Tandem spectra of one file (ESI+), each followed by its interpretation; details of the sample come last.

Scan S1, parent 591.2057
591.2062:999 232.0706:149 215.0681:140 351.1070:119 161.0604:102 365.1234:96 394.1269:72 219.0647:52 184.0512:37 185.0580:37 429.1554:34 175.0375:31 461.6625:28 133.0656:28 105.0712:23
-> Ion formula probably C27H36NaO13+. Estimated probability 0.84. RT = 258 s.
Possible structures for C27H36O13 [M+Na]+ (probability): 13% Citrusin B, COc1cc(C(O)C(CO)Oc2c(OC)cc(C=CCO)cc2OC)ccc1OC1OC(CO)C(O)C(O)C1O; 87% not listed
Fragment ions: 105.0712 C8H9+; 133.0656 C9H9O+; 161.0604 C10H9O2+; 175.0375 C8H8NaO3+; 185.0580 C10H10NaO2+; 215.0681 C11H12NaO3+; 232.0706 C11H13NaO4+•; 351.1070 C15H20NaO8+; 365.1234 C18H21O8+; 394.1269 C19H22O9+•; 429.1554 C23H25O8+; 591.2062 C27H36NaO13+ (precursor)

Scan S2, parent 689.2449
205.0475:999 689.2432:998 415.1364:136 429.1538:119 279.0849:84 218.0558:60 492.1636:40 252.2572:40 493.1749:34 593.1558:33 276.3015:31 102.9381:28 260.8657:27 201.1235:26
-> C32H42NaO15+; most likely C32H42O15 as [M+Na]+. No structure assigned. Estimated probability 0.81. RT = 259 s.
Possible structures for C32H42O15 [M+Na]+ (probability): 13% COc1cc(C(O)C(CO)Oc2c(OC)cc(C(O)C(CO)Oc3c(OC)cc(C(O)C(O)CO)cc3OC)cc2OC)ccc1O (in silico); 87% not listed
Fragment ions: 205.0475 C9H10NaO4+; 279.0849 C12H16NaO6+; 415.1364 C20H24NaO8+; 429.1538 C21H26NaO8+; 689.2432 C32H42NaO15+ (precursor)

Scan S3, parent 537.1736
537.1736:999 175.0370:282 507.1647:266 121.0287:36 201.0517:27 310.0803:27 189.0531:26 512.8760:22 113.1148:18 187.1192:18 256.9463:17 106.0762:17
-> C27H30NaO10+; most likely C27H30O10 as [M+Na]+. No structure assigned. Estimated probability 0.82. RT = 271 s.
Possible structures for C27H30O10 [M+Na]+ (probability): 22% COc1cc(C(CO)C(=O)c2ccc(OC(CO)C(O)c3ccc(O)c(OC)c3)c(OC)c2)ccc1O; 78% not listed
Fragment ions: 121.0287 C7H5O2+; 175.0370 C8H8NaO3+; 189.0531 C9H10NaO3+; 507.1647 C26H28NaO9+ (loss of CH2O); 537.1736 C27H30NaO10+ (precursor)

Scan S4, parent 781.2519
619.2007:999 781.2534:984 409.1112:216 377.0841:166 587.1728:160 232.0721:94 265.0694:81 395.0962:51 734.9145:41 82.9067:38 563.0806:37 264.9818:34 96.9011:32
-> Tentatively (not validated), CC=C1C(OC2OC(CO)C(O)C(O)C2O)OC=C(C(=O)OC)C1CC(=O)OCC1OC(Oc2c(OC)cc(C=CCO)cc2OC)C(O)C(O)C1O or a related isomer (C34H46O19, [M+Na]+). Estimated probability 0.52. RT = 272 s.
Possible structures for C34H46O19 [M+Na]+ (probability): 52% (not validated), CC=C1C(OC2OC(CO)C(O)C(O)C2O)OC=C(C(=O)OC)C1CC(=O)OCC1OC(Oc2c(OC)cc(C=CCO)cc2OC)C(O)C(O)C1O; 48% not listed
Fragment ions: 265.0694 C11H14NaO6+; 395.0962 C16H20NaO10+; 409.1112 C17H22NaO10+; 619.2007 C28H36NaO14+; 781.2534 C34H46NaO19+ (precursor)

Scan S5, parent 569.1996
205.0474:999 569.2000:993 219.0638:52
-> Ion formula probably C28H34NaO11+. Estimated probability 0.83. RT = 272 s.
Fragment ions: 205.0474 C9H10NaO4+; 219.0638 C10H12NaO4+; 569.2000 C28H34NaO11+ (precursor)

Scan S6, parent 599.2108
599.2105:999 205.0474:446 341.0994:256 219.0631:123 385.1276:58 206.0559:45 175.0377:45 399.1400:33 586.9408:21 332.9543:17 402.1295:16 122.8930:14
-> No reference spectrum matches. No confident formula. RT = 275 s

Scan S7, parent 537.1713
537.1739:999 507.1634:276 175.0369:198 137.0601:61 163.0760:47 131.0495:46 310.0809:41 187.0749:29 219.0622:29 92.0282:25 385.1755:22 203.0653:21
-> C27H30NaO10+; most likely C27H30O10 as [M+Na]+. No structure assigned. Estimated probability 0.84. RT = 279 s.
Possible structures for C27H30O10 [M+Na]+ (probability): 42% COc1cc(C(CO)C(=O)c2ccc(OC(CO)C(O)c3ccc(O)c(OC)c3)c(OC)c2)ccc1O; 58% not listed
Fragment ions: 131.0495 C9H7O+; 137.0601 C8H9O2+; 163.0760 C10H11O2+; 175.0369 C8H8NaO3+; 507.1634 C26H28NaO9+ (loss of CH2O); 537.1739 C27H30NaO10+ (precursor)

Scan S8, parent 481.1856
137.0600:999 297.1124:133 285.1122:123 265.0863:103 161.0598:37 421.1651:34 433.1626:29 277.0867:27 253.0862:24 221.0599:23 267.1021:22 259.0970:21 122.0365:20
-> Ion formula probably C27H29O8+. Estimated probability 0.86. RT = 279 s.
Fragment ions: 137.0600 C8H9O2+; 265.0863 C17H13O3+; 285.1122 C17H17O4+; 297.1124 C18H17O4+

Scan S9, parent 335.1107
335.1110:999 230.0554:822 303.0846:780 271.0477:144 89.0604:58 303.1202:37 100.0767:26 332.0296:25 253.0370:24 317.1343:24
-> Ion formula probably C15H20NaO7+. Estimated probability 0.84. RT = 285 s.
Fragment ions: 89.0604 C4H9O2+; 230.0554 C11H11NaO4+•; 303.0846 C14H16NaO6+ (loss of CH4O); 335.1110 C15H20NaO7+ (precursor)

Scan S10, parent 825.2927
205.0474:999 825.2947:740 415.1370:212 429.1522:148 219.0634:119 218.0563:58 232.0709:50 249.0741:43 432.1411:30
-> Ion formula probably C40H50NaO17+. Estimated probability 0.51. RT = 294 s.
Fragment ions: 205.0474 C9H10NaO4+; 219.0634 C10H12NaO4+; 249.0741 C11H14NaO5+; 415.1370 C20H24NaO8+; 429.1522 C21H26NaO8+; 825.2947 C40H50NaO17+ (precursor)

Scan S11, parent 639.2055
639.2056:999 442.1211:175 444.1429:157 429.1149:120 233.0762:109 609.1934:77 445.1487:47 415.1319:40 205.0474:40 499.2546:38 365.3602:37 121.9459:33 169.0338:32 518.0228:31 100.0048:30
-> Ion formula probably C31H36NaO13+. RT = 298 s

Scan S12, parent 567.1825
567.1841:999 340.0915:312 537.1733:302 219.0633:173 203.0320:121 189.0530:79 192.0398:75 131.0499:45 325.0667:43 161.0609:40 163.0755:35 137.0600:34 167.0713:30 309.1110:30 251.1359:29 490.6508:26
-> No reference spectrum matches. No confident formula. Neutral losses: CH2O to 537.1733. Small ions: 167.0713 C9H11O3+. RT = 299 s

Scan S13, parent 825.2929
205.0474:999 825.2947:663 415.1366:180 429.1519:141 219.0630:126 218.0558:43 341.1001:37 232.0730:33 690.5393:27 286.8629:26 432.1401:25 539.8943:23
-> Ion formula probably C40H50NaO17+. Estimated probability 0.51. RT = 302 s.
Fragment ions: 205.0474 C9H10NaO4+; 219.0630 C10H12NaO4+; 415.1366 C20H24NaO8+; 825.2947 C40H50NaO17+ (precursor)

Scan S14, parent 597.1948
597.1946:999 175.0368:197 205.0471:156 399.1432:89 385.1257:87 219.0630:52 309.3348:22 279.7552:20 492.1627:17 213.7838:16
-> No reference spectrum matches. No confident formula. RT = 303 s

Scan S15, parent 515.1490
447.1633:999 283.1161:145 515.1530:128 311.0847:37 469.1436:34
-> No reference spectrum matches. Ranked ion formulas (unconfirmed): C19H28N2NaO13+, score 0.19. RT = 304 s

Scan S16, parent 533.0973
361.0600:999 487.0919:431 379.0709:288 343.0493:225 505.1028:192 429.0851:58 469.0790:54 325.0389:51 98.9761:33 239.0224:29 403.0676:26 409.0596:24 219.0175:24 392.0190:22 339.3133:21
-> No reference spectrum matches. No confident formula. Neutral losses: CO to 505.1028, CH2O2 to 487.0919. RT = 306 s

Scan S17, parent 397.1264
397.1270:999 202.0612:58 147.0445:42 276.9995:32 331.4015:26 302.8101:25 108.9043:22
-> Ion formula probably C20H22NaO7+. RT = 306 s

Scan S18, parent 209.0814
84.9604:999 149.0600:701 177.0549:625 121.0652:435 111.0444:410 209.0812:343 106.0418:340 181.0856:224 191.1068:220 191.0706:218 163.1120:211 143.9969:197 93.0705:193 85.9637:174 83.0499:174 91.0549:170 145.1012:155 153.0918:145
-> Composition C11H13O4+; not identified further. Estimated probability 1.00. RT = 319 s.
Fragment ions: 83.0499 C5H7O+; 91.0549 C7H7+; 93.0705 C7H9+; 106.0418 C7H6O+•; 111.0444 C6H7O2+ (loss of C5H6O2); 121.0652 C8H9O+ (loss of C3H4O3); 149.0600 C9H9O2+ (loss of C2H4O2); 153.0918 C9H13O2+ (loss of C2O2); 177.0549 C10H9O3+ (loss of CH4O); 181.0856 C10H13O3+ (loss of CO); 191.0706 C11H11O3+ (loss of H2O); 209.0812 C11H13O4+ (precursor)

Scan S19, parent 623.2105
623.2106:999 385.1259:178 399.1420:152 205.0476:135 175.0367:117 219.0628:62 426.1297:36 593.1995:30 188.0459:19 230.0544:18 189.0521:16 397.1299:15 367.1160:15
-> Ion formula probably C31H36NaO12+. Estimated probability 0.51. RT = 321 s.
Fragment ions: 175.0367 C8H8NaO3+; 188.0459 C9H9NaO3+•; 189.0521 C9H10NaO3+; 205.0476 C9H10NaO4+; 219.0628 C10H12NaO4+; 367.1160 C19H20NaO6+; 385.1259 C19H22NaO7+; 397.1299 C22H21O7+; 399.1420 C20H24NaO7+; 426.1297 C21H23NaO8+•; 593.1995 C30H34NaO11+ (loss of CH2O); 623.2106 C31H36NaO12+ (precursor)

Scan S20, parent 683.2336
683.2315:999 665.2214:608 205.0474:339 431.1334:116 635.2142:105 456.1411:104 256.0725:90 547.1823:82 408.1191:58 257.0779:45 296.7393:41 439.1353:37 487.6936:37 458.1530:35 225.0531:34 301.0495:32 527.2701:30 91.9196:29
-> Ion formula probably C33H40NaO14+. This scan alone may not settle the call. Estimated probability 0.69. RT = 324 s.
Fragment ions: 205.0474 C9H10NaO4+; 225.0531 C12H10NaO3+; 431.1334 C20H24NaO9+; 456.1411 C22H25NaO9+•; 635.2142 C32H36NaO12+ (loss of CH4O2); 665.2214 C33H38NaO13+ (loss of H2O); 683.2315 C33H40NaO14+ (precursor)

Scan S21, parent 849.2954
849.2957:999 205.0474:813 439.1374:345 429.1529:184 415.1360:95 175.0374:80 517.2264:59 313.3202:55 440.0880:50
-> Ion formula probably C42H50NaO17+. This scan alone may not settle the call. Estimated probability 0.68. RT = 325 s.
Fragment ions: 175.0374 C8H8NaO3+; 205.0474 C9H10NaO4+; 429.1529 C21H26NaO8+; 439.1374 C22H24NaO8+; 517.2264 C22H38NaO12+; 849.2957 C42H50NaO17+ (precursor)

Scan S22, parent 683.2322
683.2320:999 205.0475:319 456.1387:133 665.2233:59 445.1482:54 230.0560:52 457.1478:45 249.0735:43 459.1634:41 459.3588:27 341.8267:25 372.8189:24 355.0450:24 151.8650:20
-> C33H40NaO14+; most likely C33H40O14 as [M+Na]+. No structure assigned. Estimated probability 0.89. RT = 331 s.
Fragment ions: 205.0475 C9H10NaO4+; 230.0560 C11H11NaO4+•; 249.0735 C11H14NaO5+; 355.0450 C18H11O8+; 445.1482 C21H26NaO9+; 457.1478 C22H26NaO9+; 459.1634 C22H28NaO9+; 665.2233 C33H38NaO13+ (loss of H2O); 683.2320 C33H40NaO14+ (precursor)

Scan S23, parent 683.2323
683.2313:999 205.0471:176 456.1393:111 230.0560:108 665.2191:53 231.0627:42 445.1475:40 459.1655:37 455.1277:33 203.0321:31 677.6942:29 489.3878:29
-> C33H40NaO14+; most likely C33H40O14 as [M+Na]+. No structure assigned. Estimated probability 0.90. RT = 333 s.
Fragment ions: 203.0321 C9H8NaO4+; 205.0471 C9H10NaO4+; 230.0560 C11H11NaO4+•; 231.0627 C11H12NaO4+; 445.1475 C21H26NaO9+; 456.1393 C22H25NaO9+•; 683.2313 C33H40NaO14+ (precursor)

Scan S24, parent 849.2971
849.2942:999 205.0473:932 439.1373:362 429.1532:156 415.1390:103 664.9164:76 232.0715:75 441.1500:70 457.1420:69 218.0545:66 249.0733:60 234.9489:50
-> C42H50NaO17+; most likely C42H50O17 as [M+Na]+. No structure assigned. Estimated probability 0.70. RT = 337 s.
Fragment ions: 205.0473 C9H10NaO4+; 249.0733 C11H14NaO5+; 429.1532 C21H26NaO8+; 439.1373 C22H24NaO8+; 441.1500 C31H21O3+; 849.2942 C42H50NaO17+ (precursor)

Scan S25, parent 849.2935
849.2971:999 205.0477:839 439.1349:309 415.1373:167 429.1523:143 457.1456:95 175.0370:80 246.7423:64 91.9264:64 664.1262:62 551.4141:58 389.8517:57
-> Ion formula probably C42H50NaO17+. This scan alone may not settle the call. Estimated probability 0.70. RT = 337 s.
Fragment ions: 175.0370 C8H8NaO3+; 205.0477 C9H10NaO4+; 415.1373 C20H24NaO8+; 429.1523 C21H26NaO8+; 439.1349 C31H19O3+; 457.1456 C31H21O4+; 849.2971 C42H50NaO17+ (precursor)

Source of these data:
Source: Mus musculus
Mass spectrometer: Q Exactive
Method: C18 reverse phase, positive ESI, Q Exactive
Extract: methanol-water (4:1)
Health: healthy
Material: feces
Project: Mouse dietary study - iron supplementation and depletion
